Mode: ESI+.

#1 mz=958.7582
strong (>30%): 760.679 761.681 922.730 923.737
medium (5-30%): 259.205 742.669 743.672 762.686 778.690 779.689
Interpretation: Precursor loses 2 H2O to 922.730, C6H12O6 to 778.690. No confident formula. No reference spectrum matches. Retention time: 17.5 min.

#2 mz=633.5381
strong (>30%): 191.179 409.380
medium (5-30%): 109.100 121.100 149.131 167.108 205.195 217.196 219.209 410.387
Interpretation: Ion formula probably C40H73O5+. This scan alone may not settle the call. Confidence 0.57. Retention time: 17.5 min.
Chance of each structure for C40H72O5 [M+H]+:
  8% CCCCCCCCCC(=O)OC1CCC2(C)C(CCC3(C)C2CC(O)C2C(C(C)(O)CCCC(C)(C)O)CCC23C)C1(C)C
  7% CCCCCCCCCC(=O)OC1CC2C3(C)CCC(O)C(C)(C)C3CCC2(C)C2(C)CCC(C(C)(O)CCCC(C)(C)O)C12
  85% none of these
Assigned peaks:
  m/z 109.100 C8H13+
  m/z 121.100 C9H13+
  m/z 149.131 C11H17+
  m/z 167.108 C10H15O2+
  m/z 191.179 C14H23+
  m/z 205.195 C15H25+
  m/z 217.196 C16H25+
  m/z 219.209 C16H27+

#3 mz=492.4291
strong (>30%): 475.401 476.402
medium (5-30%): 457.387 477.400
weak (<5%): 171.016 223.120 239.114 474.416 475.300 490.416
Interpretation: Precursor loses NH3 to 475.401. Tentative formulas, best first: C27H58NO6+, score 0.49. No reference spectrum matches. Retention time: 17.2 min.

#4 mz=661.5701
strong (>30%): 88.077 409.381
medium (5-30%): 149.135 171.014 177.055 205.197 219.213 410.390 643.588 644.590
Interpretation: Ion formula probably C37H77N2O7+. Another ion of the same compound would help confirm this. Confidence 0.72. Retention time: 17.3 min.
Assigned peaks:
  m/z 88.077 C4H10NO+
  m/z 177.055 C10H9O3+

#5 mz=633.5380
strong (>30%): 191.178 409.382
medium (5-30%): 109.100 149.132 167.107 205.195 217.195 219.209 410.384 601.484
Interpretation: Ion formula probably C40H73O5+. This scan alone may not settle the call. Confidence 0.54. Retention time: 17.5 min.
Chance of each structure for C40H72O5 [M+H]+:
  7% CCCCCCCCCC(=O)OC1CCC2(C)C(CCC3(C)C2CC(O)C2C(C(C)(O)CCCC(C)(C)O)CCC23C)C1(C)C
  6% CCCCCCCCCC(=O)OC1CC2C3(C)CCC(O)C(C)(C)C3CCC2(C)C2(C)CCC(C(C)(O)CCCC(C)(C)O)C12
  87% none of these
Assigned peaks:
  m/z 109.100 C8H13+
  m/z 149.132 C11H17+
  m/z 167.107 C10H15O2+
  m/z 191.178 C14H23+
  m/z 205.195 C15H25+
  m/z 217.195 C16H25+
  m/z 219.209 C16H27+

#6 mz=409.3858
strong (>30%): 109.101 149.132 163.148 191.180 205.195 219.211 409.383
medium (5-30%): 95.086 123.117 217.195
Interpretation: Composition C30H49+; not identified further. This scan alone may not settle the call. Confidence 0.96. Retention time: 17.4 min.
Assigned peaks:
  m/z 95.086 C7H11+
  m/z 109.101 C8H13+
  m/z 123.117 C9H15+
  m/z 149.132 C11H17+
  m/z 163.148 C12H19+
  m/z 191.180 C14H23+
  m/z 205.195 C15H25+
  m/z 217.195 C16H25+
  m/z 219.211 C16H27+
  m/z 409.383 C30H49+ (precursor)

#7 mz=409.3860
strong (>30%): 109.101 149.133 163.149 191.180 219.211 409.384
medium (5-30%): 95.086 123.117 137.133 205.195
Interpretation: Ion formula probably C30H49+. This scan alone may not settle the call. Confidence 0.86. Retention time: 17.3 min.
Assigned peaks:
  m/z 95.086 C7H11+
  m/z 109.101 C8H13+
  m/z 123.117 C9H15+
  m/z 137.133 C10H17+
  m/z 149.133 C11H17+
  m/z 163.149 C12H19+
  m/z 191.180 C14H23+
  m/z 205.195 C15H25+
  m/z 219.211 C16H27+
  m/z 409.384 C30H49+ (precursor)

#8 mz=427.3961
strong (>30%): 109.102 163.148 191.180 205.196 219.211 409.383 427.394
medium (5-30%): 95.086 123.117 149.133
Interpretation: Ion formula probably C30H51O+. This scan alone may not settle the call. Confidence 0.82. Retention time: 17.2 min.
Assigned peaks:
  m/z 95.086 C7H11+
  m/z 109.102 C8H13+
  m/z 123.117 C9H15+
  m/z 149.133 C11H17+
  m/z 163.148 C12H19+
  m/z 191.180 C14H23+
  m/z 205.196 C15H25+
  m/z 219.211 C16H27+
  m/z 409.383 C30H49+ loss of H2O
  m/z 427.394 C30H51O+ (precursor)

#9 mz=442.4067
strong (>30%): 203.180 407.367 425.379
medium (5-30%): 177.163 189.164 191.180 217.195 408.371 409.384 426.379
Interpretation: Precursor loses NH3 to 425.379, H2O + NH3 to 407.367. Tentative formulas, best first: C30H52NO+, score 0.78; C27H56NOS+, score 0.18. If right, neutral C30H51NO, [M+H]+. Assuming C30H52NO+: fragment formulas: 425.379 C30H49O+, 407.367 C30H47+, 217.195 C16H25+, 203.180 C15H23+, 191.180 C14H23+, 189.164 C14H21+, 177.163 C13H21+. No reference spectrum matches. Retention time: 17.4 min.

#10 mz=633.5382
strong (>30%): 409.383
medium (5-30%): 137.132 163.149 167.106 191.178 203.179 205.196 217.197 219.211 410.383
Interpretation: Ion formula probably C40H73O5+. This scan alone may not settle the call. Confidence 0.51. Retention time: 17.3 min.
Chance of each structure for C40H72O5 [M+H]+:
  7% CCCCCCCCCC(=O)OC1CCC2(C)C(CCC3(C)C2CC(O)C2C(C(C)(O)CCCC(C)(C)O)CCC23C)C1(C)C
  6% CCCCCCCCCC(=O)OC1CC2C3(C)CCC(O)C(C)(C)C3CCC2(C)C2(C)CCC(C(C)(O)CCCC(C)(C)O)C12
  87% none of these
Assigned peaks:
  m/z 137.132 C10H17+
  m/z 163.149 C12H19+
  m/z 167.106 C10H15O2+
  m/z 191.178 C14H23+
  m/z 203.179 C15H23+
  m/z 205.196 C15H25+
  m/z 217.197 C16H25+
  m/z 219.211 C16H27+

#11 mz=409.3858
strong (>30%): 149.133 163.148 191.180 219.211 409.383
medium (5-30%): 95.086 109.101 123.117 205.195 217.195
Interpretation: Composition C30H49+; not identified further. This scan alone may not settle the call. Confidence 0.96. Retention time: 17.4 min.
Assigned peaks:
  m/z 95.086 C7H11+
  m/z 109.101 C8H13+
  m/z 123.117 C9H15+
  m/z 149.133 C11H17+
  m/z 163.148 C12H19+
  m/z 191.180 C14H23+
  m/z 205.195 C15H25+
  m/z 217.195 C16H25+
  m/z 219.211 C16H27+
  m/z 409.383 C30H49+ (precursor)

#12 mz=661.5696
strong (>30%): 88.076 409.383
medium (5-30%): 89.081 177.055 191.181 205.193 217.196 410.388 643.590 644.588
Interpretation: Ion formula probably C37H77N2O7+. Another ion of the same compound would help confirm this. Confidence 0.76. Retention time: 17.3 min.
Assigned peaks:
  m/z 88.076 C4H10NO+
  m/z 177.055 C10H9O3+
  m/z 191.181 C14H23+
  m/z 205.193 C15H25+
  m/z 217.196 C16H25+

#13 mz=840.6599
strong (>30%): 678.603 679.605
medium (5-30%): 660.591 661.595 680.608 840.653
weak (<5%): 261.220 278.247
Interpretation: Likely the lipid HexCer 42:3;O4 (C48H89NO10, [M+H]+). Confidence 0.81. Retention time: 17.5 min.
Assigned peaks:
  m/z 660.591 C42H78NO4+
  m/z 678.603 C42H80NO5+
  m/z 840.653 C48H90NO10+ (precursor)

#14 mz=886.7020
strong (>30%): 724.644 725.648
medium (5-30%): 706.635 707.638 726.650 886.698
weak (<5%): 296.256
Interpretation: Precursor loses C6H10O5 to 724.644, C6H12O6 to 706.635. No confident formula. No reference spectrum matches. Retention time: 17.5 min.

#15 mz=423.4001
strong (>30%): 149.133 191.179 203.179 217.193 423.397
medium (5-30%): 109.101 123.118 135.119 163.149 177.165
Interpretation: Ion formula probably C31H51+. This scan alone may not settle the call. Confidence 0.80. Retention time: 17.3 min.
Assigned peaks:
  m/z 109.101 C8H13+
  m/z 123.118 C9H15+
  m/z 149.133 C11H17+
  m/z 163.149 C12H19+
  m/z 177.165 C13H21+
  m/z 191.179 C14H23+
  m/z 203.179 C15H23+
  m/z 217.193 C16H25+
  m/z 423.397 C31H51+ (precursor)

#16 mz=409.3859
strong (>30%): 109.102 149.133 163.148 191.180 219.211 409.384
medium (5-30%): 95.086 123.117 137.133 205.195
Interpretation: Ion formula probably C30H49+. This scan alone may not settle the call. Confidence 0.82. Retention time: 17.3 min.
Assigned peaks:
  m/z 95.086 C7H11+
  m/z 109.102 C8H13+
  m/z 123.117 C9H15+
  m/z 137.133 C10H17+
  m/z 149.133 C11H17+
  m/z 163.148 C12H19+
  m/z 191.180 C14H23+
  m/z 205.195 C15H25+
  m/z 219.211 C16H27+
  m/z 409.384 C30H49+ (precursor)

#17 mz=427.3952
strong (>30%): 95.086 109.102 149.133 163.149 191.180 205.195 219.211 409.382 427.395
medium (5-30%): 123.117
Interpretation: Ion formula probably C30H51O+. This scan alone may not settle the call. Confidence 0.76. Retention time: 17.2 min.
Assigned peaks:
  m/z 95.086 C7H11+
  m/z 109.102 C8H13+
  m/z 123.117 C9H15+
  m/z 149.133 C11H17+
  m/z 163.149 C12H19+
  m/z 191.180 C14H23+
  m/z 205.195 C15H25+
  m/z 219.211 C16H27+
  m/z 409.382 C30H49+ loss of H2O
  m/z 427.395 C30H51O+ (precursor)

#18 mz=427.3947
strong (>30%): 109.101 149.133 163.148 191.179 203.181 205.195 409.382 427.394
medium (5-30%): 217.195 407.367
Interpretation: Composition C30H51O+; not identified further. This scan alone may not settle the call. Confidence 0.95. Retention time: 17.4 min.
Assigned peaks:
  m/z 109.101 C8H13+
  m/z 149.133 C11H17+
  m/z 163.148 C12H19+
  m/z 191.179 C14H23+
  m/z 203.181 C15H23+
  m/z 205.195 C15H25+
  m/z 217.195 C16H25+
  m/z 409.382 C30H49+ loss of H2O
  m/z 427.394 C30H51O+ (precursor)

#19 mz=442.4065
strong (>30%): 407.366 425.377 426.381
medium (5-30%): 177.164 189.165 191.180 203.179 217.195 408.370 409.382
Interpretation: Ion formula probably C31H53O+. The selected precursor is its M+1 isotope peak. Confidence 0.58. Retention time: 17.4 min.

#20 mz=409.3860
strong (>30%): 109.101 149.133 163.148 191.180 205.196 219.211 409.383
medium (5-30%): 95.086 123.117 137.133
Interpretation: Ion formula probably C30H49+. This scan alone may not settle the call. Confidence 0.76. Retention time: 17.3 min.
Assigned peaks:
  m/z 95.086 C7H11+
  m/z 109.101 C8H13+
  m/z 123.117 C9H15+
  m/z 137.133 C10H17+
  m/z 149.133 C11H17+
  m/z 163.148 C12H19+
  m/z 191.180 C14H23+
  m/z 205.196 C15H25+
  m/z 219.211 C16H27+
  m/z 409.383 C30H49+ (precursor)

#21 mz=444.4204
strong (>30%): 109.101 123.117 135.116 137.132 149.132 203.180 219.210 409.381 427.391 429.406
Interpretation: C30H54NO+; most likely C30H50O as [M+NH4]+. No structure assigned. This scan alone may not settle the call. Confidence 0.88. Retention time: 17.5 min.
Assigned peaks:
  m/z 109.101 C8H13+
  m/z 123.117 C9H15+
  m/z 135.116 C10H15+
  m/z 137.132 C10H17+
  m/z 149.132 C11H17+
  m/z 203.180 C15H23+
  m/z 219.210 C16H27+
  m/z 409.381 C30H49+ loss of H2O + NH3
  m/z 427.391 C30H51O+ loss of NH3

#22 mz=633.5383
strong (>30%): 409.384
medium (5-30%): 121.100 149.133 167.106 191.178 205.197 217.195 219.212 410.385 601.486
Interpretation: Small ions: 149.133 C11H17+. No confident formula. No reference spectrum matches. Retention time: 17.3 min.

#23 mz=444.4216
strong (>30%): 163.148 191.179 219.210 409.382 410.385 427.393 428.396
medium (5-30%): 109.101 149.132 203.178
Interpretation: Composition C30H54NO+; not identified further. This scan alone may not settle the call. Confidence 0.98. Retention time: 17.6 min.
Assigned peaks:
  m/z 109.101 C8H13+
  m/z 149.132 C11H17+
  m/z 163.148 C12H19+
  m/z 191.179 C14H23+
  m/z 203.178 C15H23+
  m/z 219.210 C16H27+
  m/z 409.382 C30H49+ loss of H2O + NH3
  m/z 427.393 C30H51O+ loss of NH3

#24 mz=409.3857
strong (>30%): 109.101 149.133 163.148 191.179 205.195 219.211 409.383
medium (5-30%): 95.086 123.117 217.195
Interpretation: Composition C30H49+; not identified further. This scan alone may not settle the call. Confidence 0.96. Retention time: 17.5 min.
Assigned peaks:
  m/z 95.086 C7H11+
  m/z 109.101 C8H13+
  m/z 123.117 C9H15+
  m/z 149.133 C11H17+
  m/z 163.148 C12H19+
  m/z 191.179 C14H23+
  m/z 205.195 C15H25+
  m/z 217.195 C16H25+
  m/z 219.211 C16H27+
  m/z 409.383 C30H49+ (precursor)

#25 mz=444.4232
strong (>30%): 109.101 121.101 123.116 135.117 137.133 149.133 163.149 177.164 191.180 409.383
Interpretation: C30H54NO+; most likely C30H50O as [M+NH4]+. No structure assigned. Confidence 0.87. Retention time: 17.2 min.
Assigned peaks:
  m/z 109.101 C8H13+
  m/z 121.101 C9H13+
  m/z 123.116 C9H15+
  m/z 135.117 C10H15+
  m/z 137.133 C10H17+
  m/z 149.133 C11H17+
  m/z 163.149 C12H19+
  m/z 177.164 C13H21+
  m/z 191.180 C14H23+
  m/z 409.383 C30H49+ loss of H2O + NH3

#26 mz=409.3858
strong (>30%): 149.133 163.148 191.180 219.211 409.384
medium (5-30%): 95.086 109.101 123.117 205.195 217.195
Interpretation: Composition C30H49+; not identified further. This scan alone may not settle the call. Confidence 0.96. Retention time: 17.4 min.
Assigned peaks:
  m/z 95.086 C7H11+
  m/z 109.101 C8H13+
  m/z 123.117 C9H15+
  m/z 149.133 C11H17+
  m/z 163.148 C12H19+
  m/z 191.180 C14H23+
  m/z 205.195 C15H25+
  m/z 217.195 C16H25+
  m/z 219.211 C16H27+
  m/z 409.384 C30H49+ (precursor)

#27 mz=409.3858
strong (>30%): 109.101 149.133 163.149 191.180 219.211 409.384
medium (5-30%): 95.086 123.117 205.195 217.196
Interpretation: Ion formula probably C30H49+. This scan alone may not settle the call. Confidence 0.64. Retention time: 17.4 min.
Assigned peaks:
  m/z 95.086 C7H11+
  m/z 109.101 C8H13+
  m/z 123.117 C9H15+
  m/z 149.133 C11H17+
  m/z 163.149 C12H19+
  m/z 191.180 C14H23+
  m/z 205.195 C15H25+
  m/z 217.196 C16H25+
  m/z 219.211 C16H27+
  m/z 409.384 C30H49+ (precursor)

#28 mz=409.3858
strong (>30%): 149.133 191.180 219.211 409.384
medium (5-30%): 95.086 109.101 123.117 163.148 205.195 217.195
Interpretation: Composition C30H49+; not identified further. This scan alone may not settle the call. Confidence 0.96. Retention time: 17.4 min.
Assigned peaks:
  m/z 95.086 C7H11+
  m/z 109.101 C8H13+
  m/z 123.117 C9H15+
  m/z 149.133 C11H17+
  m/z 163.148 C12H19+
  m/z 191.180 C14H23+
  m/z 205.195 C15H25+
  m/z 217.195 C16H25+
  m/z 219.211 C16H27+
  m/z 409.384 C30H49+ (precursor)

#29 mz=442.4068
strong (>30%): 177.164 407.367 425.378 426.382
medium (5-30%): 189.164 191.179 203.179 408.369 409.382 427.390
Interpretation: Ion formula probably C31H53O+. The selected precursor is its M+1 isotope peak. Confidence 0.57. Retention time: 17.4 min.

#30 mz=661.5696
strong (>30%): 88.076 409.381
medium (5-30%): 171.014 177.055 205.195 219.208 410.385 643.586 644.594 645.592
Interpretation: Ion formula probably C37H77N2O7+. Another ion of the same compound would help confirm this. Confidence 0.73. Retention time: 17.3 min.
Assigned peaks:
  m/z 88.076 C4H10NO+
  m/z 177.055 C10H9O3+
  m/z 205.195 C15H25+

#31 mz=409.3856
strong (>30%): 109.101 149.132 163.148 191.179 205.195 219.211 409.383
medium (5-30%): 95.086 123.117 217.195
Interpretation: Composition C30H49+; not identified further. This scan alone may not settle the call. Confidence 0.91. Retention time: 17.6 min.
Assigned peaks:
  m/z 95.086 C7H11+
  m/z 109.101 C8H13+
  m/z 123.117 C9H15+
  m/z 149.132 C11H17+
  m/z 163.148 C12H19+
  m/z 191.179 C14H23+
  m/z 205.195 C15H25+
  m/z 217.195 C16H25+
  m/z 219.211 C16H27+
  m/z 409.383 C30H49+ (precursor)

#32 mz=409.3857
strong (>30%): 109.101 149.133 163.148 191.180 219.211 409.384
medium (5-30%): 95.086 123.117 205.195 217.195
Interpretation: Composition C30H49+; not identified further. This scan alone may not settle the call. Confidence 0.94. Retention time: 17.4 min.
Assigned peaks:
  m/z 95.086 C7H11+
  m/z 109.101 C8H13+
  m/z 123.117 C9H15+
  m/z 149.133 C11H17+
  m/z 163.148 C12H19+
  m/z 191.180 C14H23+
  m/z 205.195 C15H25+
  m/z 217.195 C16H25+
  m/z 219.211 C16H27+
  m/z 409.384 C30H49+ (precursor)

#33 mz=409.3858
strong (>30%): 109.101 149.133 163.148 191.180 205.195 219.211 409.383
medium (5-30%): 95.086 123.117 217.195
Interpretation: Composition C30H49+; not identified further. This scan alone may not settle the call. Confidence 0.96. Retention time: 17.5 min.
Assigned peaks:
  m/z 95.086 C7H11+
  m/z 109.101 C8H13+
  m/z 123.117 C9H15+
  m/z 149.133 C11H17+
  m/z 163.148 C12H19+
  m/z 191.180 C14H23+
  m/z 205.195 C15H25+
  m/z 217.195 C16H25+
  m/z 219.211 C16H27+
  m/z 409.383 C30H49+ (precursor)

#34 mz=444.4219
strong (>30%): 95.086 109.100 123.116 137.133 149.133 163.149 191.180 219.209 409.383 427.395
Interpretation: C30H54NO+; most likely C30H50O as [M+NH4]+. No structure assigned. Confidence 0.86. Retention time: 17.3 min.
Assigned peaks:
  m/z 95.086 C7H11+
  m/z 109.100 C8H13+
  m/z 123.116 C9H15+
  m/z 137.133 C10H17+
  m/z 149.133 C11H17+
  m/z 163.149 C12H19+
  m/z 191.180 C14H23+
  m/z 219.209 C16H27+
  m/z 409.383 C30H49+ loss of H2O + NH3
  m/z 427.395 C30H51O+ loss of NH3

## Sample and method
Acquired on: Maxis II q-TOF
Preparation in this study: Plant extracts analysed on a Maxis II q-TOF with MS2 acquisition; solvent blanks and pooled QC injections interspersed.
Sample: run type: pooled QC
Study: Various plant parts
Repository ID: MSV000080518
